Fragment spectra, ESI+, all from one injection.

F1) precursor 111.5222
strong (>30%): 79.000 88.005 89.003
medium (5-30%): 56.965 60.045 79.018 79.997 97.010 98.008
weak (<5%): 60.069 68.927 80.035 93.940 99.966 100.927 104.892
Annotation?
Unknown. Observed at 9.7 min.

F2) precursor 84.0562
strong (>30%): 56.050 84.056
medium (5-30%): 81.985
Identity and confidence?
C3H6N3+; most likely C3H5N3 as [M+H]+. No structure assigned. Observed at 10.4 min.

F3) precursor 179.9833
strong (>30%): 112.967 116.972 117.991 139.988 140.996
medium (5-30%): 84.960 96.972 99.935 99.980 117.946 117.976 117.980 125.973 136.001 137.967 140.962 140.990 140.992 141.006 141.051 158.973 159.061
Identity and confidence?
Reads as inorganic or metal-containing ion. Observed at 11.2 min.

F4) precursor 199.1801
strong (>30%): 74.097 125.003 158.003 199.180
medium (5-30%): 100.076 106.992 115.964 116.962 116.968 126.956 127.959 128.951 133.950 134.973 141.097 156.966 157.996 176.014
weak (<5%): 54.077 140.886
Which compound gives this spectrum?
Tentative composition C11H23N2O+. Observed at 11.7 min.
Possible structures for C11H22N2O [M+H]+ (probability): 3-cyclohexyl-1,1-diethylurea, CCN(CC)C(=O)NC1CCCCC1 (0.38); something else (0.62)
Fragment ions: 74.097 C4H12N+; 100.076 C5H10NO+ (C6H13N lost); 199.180 precursor

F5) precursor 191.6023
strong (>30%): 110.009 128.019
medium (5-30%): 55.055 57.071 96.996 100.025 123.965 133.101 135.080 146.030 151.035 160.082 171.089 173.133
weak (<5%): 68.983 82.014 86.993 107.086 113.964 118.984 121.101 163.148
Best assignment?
Not annotated. Observed at 12.0 min.

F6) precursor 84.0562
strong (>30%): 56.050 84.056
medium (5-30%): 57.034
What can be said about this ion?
C3H6N3+; most likely C3H5N3 as [M+H]+. No structure assigned. Observed at 12.7 min.

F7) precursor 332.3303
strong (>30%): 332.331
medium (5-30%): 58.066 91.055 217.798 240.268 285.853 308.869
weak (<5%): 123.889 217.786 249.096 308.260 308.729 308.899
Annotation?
The ion is C23H42N+. Observed at 12.8 min.

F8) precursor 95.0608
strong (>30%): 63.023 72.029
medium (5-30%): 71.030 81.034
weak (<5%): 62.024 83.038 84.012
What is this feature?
Low-mass fragments fit 63.023 C5H3+. Observed at 13.0 min.

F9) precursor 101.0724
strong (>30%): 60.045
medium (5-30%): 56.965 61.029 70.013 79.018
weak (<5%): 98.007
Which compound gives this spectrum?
Low-mass fragments fit 60.045 C2H6NO+. Observed at 14.0 min.

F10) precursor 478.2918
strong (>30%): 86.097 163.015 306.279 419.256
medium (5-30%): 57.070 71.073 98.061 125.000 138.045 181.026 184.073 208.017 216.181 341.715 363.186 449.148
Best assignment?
Tentative composition C23H45NO7P+. Observed at 14.4 min.
Fragment ions: 57.070 C4H9+; 86.097 C5H12N+; 98.061 C5H8NO+; 125.000 C2H6O4P+; 163.015 C5H8O4P+; 208.017 C9H7NO3P+; 419.256 C21H40O6P+ (C2H5NO lost)

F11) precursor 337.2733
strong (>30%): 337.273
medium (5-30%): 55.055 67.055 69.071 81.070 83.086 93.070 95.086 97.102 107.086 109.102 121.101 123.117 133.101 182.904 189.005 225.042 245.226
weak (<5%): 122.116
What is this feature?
Likely the lipid MG 18:2 (C21H38O4, [M+H-H2O]+). Observed at 14.6 min.
Fragment ions: 55.055 C4H7+; 67.055 C5H7+; 69.071 C5H9+; 81.070 C6H9+; 83.086 C6H11+; 93.070 C7H9+; 95.086 C7H11+; 97.102 C7H13+; 107.086 C8H11+; 109.102 C8H13+; 121.101 C9H13+; 123.117 C9H15+; 133.101 C10H13+; 337.273 precursor

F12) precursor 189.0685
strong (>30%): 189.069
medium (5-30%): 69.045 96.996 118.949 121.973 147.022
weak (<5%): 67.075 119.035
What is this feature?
Precursor loses C3H6 to 147.022. Low-mass fragments fit 69.045 C3H5N2+. Observed at 14.9 min.

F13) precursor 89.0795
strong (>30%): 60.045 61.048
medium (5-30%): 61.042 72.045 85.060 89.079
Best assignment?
Precursor loses C2H4 to 61.048. Observed at 15.0 min.

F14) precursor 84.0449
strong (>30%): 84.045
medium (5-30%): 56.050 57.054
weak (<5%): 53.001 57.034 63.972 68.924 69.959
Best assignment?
Precursor loses CO to 56.050. Low-mass fragments fit 57.034 C3H5O+, 56.050 C3H6N+. Observed at 15.3 min.

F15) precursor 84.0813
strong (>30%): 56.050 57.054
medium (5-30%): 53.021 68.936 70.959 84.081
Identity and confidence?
Precursor loses C2H4 to 56.050. Low-mass fragments fit 56.050 C3H6N+. Observed at 15.7 min.

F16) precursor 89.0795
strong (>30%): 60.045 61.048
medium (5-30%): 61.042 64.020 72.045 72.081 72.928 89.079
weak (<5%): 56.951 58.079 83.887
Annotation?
Precursor loses C2H4 to 61.048. Observed at 16.0 min.

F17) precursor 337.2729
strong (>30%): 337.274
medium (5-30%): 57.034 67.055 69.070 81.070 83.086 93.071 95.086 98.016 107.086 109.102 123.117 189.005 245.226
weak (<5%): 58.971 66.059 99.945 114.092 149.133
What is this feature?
Likely the lipid MG 18:2 (C21H38O4, [M+H-H2O]+). Observed at 16.3 min.
Fragment ions: 57.034 C3H5O+; 67.055 C5H7+; 69.070 C5H9+; 81.070 C6H9+; 83.086 C6H11+; 93.071 C7H9+; 95.086 C7H11+; 107.086 C8H11+; 109.102 C8H13+; 123.117 C9H15+; 149.133 C11H17+; 337.274 precursor

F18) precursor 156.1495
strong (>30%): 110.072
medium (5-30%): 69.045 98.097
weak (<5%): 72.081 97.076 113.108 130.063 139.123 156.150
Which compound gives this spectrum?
Tentative composition C8H18N3+. This spectrum alone may not be enough to confirm it. Much of the strong signal is not assigned to this ion. Observed at 16.6 min.

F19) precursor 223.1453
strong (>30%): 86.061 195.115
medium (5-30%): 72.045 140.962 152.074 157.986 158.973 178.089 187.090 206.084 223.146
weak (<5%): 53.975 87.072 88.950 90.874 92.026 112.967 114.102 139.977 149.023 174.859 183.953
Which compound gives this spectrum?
Precursor loses C2H4 to 195.115. Low-mass fragments fit 86.061 C4H8NO+, 72.045 C3H6NO+. Observed at 17.2 min.

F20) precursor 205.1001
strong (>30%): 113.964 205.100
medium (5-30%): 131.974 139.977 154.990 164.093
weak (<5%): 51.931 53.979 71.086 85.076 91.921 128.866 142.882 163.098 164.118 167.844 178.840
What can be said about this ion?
Low-mass fragments fit 85.076 C4H9N2+, 71.086 C5H11+. Observed at 17.3 min.

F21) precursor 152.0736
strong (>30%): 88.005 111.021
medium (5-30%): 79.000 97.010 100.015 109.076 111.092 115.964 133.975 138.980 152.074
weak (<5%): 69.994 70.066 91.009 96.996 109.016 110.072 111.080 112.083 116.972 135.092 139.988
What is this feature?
No annotation. Observed at 17.3 min.

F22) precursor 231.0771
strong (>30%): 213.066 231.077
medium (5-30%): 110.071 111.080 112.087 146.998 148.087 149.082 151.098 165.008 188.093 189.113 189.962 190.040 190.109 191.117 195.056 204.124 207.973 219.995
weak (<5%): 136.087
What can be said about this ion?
Precursor loses H2O to 213.066, 2 H2O to 195.056. Low-mass fragments fit 112.087 C5H10N3+, 110.071 C5H8N3+. Observed at 17.5 min.

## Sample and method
Mass spectrometer: Q Exactive
Sample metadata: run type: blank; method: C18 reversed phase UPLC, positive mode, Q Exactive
Data set: Massive Cotton pos gutcontent faeces
